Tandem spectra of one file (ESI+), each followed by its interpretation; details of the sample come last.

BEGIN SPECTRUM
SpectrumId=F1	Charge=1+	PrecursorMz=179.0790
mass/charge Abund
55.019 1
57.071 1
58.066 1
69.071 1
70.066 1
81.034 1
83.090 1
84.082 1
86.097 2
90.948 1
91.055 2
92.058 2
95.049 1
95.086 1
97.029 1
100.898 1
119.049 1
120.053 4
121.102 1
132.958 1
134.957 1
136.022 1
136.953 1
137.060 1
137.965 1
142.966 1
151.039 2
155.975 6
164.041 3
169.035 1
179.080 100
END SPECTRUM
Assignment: By mass alone: 97.029 C5H5O2+, 95.049 C6H7O+, 81.034 C5H5O+. Observed at 26 s.

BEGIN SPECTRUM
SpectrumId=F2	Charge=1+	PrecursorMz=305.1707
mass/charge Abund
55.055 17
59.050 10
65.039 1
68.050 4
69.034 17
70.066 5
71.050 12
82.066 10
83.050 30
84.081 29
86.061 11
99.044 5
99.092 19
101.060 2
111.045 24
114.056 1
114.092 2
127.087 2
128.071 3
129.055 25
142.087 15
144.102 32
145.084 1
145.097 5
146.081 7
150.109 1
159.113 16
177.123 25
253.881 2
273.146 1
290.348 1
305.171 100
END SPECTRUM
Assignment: By mass alone: 159.113 C7H15N2O2+, 146.081 C6H12NO3+, 145.097 C6H13N2O2+, 144.102 C7H14NO2+, 142.087 C7H12NO2+, 129.055 C6H9O3+, 128.071 C6H10NO2+, 114.092 C6H12NO+, 111.045 C6H7O2+, 101.060 C5H9O2+, 99.092 C5H11N2+, 99.044 C5H7O2+. Observed at 28 s.

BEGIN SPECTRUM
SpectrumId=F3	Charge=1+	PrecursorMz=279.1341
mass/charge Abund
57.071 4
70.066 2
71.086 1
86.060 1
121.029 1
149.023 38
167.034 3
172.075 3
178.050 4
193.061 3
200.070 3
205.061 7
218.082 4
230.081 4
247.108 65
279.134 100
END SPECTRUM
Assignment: By mass alone: 167.034 C8H7O4+. Observed at 98 s.

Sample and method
Species: Epicoccum nigrum
MS platform: Q Exactive Plus
Preparation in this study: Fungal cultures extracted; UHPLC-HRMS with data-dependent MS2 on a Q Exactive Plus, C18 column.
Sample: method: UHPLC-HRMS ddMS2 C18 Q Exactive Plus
Dataset: environmental fungi dataset 01
